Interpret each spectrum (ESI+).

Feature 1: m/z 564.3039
86.096=20.02 <C5H12N+>
104.106=100.00 <C5H14NO+>
146.981=19.95 <C2H5NaO4P+>
505.230=38.04 <C25H39NaO7P+ loss of C3H9N>
Annotation: A weak lead: LPC 20:5, C28H48NO7P, [M+Na]+. RT = 774 s

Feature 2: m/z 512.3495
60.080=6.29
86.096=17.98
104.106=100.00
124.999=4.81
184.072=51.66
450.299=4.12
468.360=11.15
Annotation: By mass alone: 104.106 C5H14NO+, 86.096 C5H12N+, 60.080 C3H10N+. RT = 774 s

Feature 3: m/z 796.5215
86.096=25.68 <C5H12N+>
124.999=6.46
162.955=22.17 <C2H5KO4P+>
184.073=100.00
Annotation: A weak lead: PC 34:2, C42H80NO8P, [M+K]+. Another ion of the same compound would help confirm this. RT = 775 s

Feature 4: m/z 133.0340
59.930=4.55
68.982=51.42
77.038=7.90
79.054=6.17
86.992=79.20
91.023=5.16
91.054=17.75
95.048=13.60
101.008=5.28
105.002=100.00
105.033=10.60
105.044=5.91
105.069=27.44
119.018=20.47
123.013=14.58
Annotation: Likely magnesium adduct ion: MgC3H9O4+. RT = 775 s

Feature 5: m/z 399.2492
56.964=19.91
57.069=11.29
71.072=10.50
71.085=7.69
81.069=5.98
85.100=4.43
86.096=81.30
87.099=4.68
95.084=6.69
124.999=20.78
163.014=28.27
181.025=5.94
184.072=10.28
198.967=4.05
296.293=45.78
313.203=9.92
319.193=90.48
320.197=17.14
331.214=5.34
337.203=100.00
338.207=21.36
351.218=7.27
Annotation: By mass alone: 95.084 C7H11+, 86.096 C5H12N+, 81.069 C6H9+, 71.085 C5H11+, 57.069 C4H9+. RT = 775 s

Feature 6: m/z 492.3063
60.080=5.58 <C3H10N+>
86.096=20.98 <C5H12N+>
104.106=100.00 <C5H14NO+>
105.110=10.27
124.999=5.89 <C2H6O4P+>
146.981=6.76
184.072=90.09 <C5H15NO4P+>
433.223=22.36
492.305=9.63 <C24H47NO7P+ precursor>
Annotation: A weak lead: LPC 16:2, C24H46NO7P, [M+H]+. RT = 775 s

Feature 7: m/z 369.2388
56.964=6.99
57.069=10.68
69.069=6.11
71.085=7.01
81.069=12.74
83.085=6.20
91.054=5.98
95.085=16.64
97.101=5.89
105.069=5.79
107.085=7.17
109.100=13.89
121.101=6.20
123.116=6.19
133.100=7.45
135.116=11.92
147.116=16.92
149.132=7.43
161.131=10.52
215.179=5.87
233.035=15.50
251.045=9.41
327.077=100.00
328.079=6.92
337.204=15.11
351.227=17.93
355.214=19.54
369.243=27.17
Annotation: Ion formula probably C22H34NaO3+. RT = 775 s

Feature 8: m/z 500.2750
67.054=4.61 <C5H7+>
71.072=8.80
79.054=4.12 <C6H7+>
86.096=100.00 <C5H12N+>
93.069=7.86 <C7H9+>
95.085=5.57 <C7H11+>
104.106=5.97 <C5H14NO+>
121.100=4.03 <C9H13+>
124.999=24.02
163.014=30.40
181.025=10.60
184.073=7.78
441.238=12.13 <C23H38O6P+ loss of H6NNaO>
Annotation: Ion formula probably C23H44NNaO7P+. This scan alone may not settle the call. RT = 776 s

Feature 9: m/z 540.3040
86.096=20.67 <C5H12N+>
104.106=100.00 <C5H14NO+>
146.981=23.52 <C2H5NaO4P+>
335.256=4.16 <C21H35O3+>
481.230=41.14 <C23H39NaO7P+ loss of C3H9N>
540.303=6.74 <C26H48NNaO7P+ precursor>
Annotation: Likely formula C26H48NO7P ([M+Na]+, ion C26H48NNaO7P+). Class: Glycerophospholipids. RT = 776 s

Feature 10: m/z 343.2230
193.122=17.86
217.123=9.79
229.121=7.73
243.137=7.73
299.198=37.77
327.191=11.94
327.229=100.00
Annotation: Ion formula probably C20H32NaO3+. This scan alone may not settle the call. RT = 776 s

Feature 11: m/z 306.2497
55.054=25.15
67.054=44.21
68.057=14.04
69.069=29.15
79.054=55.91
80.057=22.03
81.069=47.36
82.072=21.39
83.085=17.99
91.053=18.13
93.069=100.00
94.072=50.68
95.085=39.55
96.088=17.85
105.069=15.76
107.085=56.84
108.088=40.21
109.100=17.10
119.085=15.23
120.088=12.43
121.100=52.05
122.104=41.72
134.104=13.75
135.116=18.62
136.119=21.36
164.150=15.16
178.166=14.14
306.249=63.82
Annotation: By mass alone: 109.100 C8H13+, 105.069 C8H9+, 95.085 C7H11+, 93.069 C7H9+, 91.053 C7H7+, 83.085 C6H11+, 81.069 C6H9+, 79.054 C6H7+, 69.069 C5H9+, 67.054 C5H7+, 55.054 C4H7+. RT = 776 s

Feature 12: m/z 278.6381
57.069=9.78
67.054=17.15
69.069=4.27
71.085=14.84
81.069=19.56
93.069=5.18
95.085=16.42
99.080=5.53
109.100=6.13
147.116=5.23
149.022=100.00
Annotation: By mass alone: 71.085 C5H11+, 67.054 C5H7+, 57.069 C4H9+. RT = 777 s

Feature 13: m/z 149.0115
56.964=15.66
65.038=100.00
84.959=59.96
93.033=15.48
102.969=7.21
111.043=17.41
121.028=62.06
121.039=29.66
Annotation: Likely calcium adduct ion: CaC3H9O4+. This scan alone may not settle the call. RT = 777 s

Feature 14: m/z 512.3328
60.080=4.63 <C3H10N+>
86.096=16.13 <C5H12N+>
104.106=100.00 <C5H14NO+>
124.999=5.85 <C2H6O4P+>
184.072=84.52 <C5H15NO4P+>
512.335=14.20 <C24H51NO8P+ precursor>
Annotation: A weak lead: LPC 16:0;O, C24H50NO8P, [M+H]+. RT = 777 s

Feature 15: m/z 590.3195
67.054=6.95 <C5H7+>
71.072=6.13
79.054=8.35 <C6H7+>
81.069=6.68 <C6H9+>
85.028=7.37 <C4H5O2+>
86.096=45.19 <C5H12N+>
91.054=11.29 <C7H7+>
93.069=9.59 <C7H9+>
95.085=6.29 <C7H11+>
104.106=20.45 <C5H14NO+>
146.981=100.00 <C2H5NaO4P+>
153.930=5.18
163.153=5.52
184.072=26.98
326.077=4.88 <C14H17NO6P+>
385.273=17.11 <C28H35N+•>
407.254=22.16 <C27H35O3+ loss of C3H15NNaO4P>
531.244=29.10 <C27H41NaO7P+ loss of C3H9N>
569.009=4.83
Annotation: A weak lead: LPC 22:6, C30H50NO7P, [M+Na]+. RT = 778 s

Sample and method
Organism: Homo sapiens
Mass spectrometer: Orbitrap Fusion Lumos
Study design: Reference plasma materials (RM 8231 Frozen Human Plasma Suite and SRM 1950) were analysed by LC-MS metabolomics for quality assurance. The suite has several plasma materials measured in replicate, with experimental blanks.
Group: suite 3 material B
Extract: cold ethanol protein precipitation
Method: C18 HSS T3, positive mode
Material: plasma (NIST RM 8231 suite)
Title: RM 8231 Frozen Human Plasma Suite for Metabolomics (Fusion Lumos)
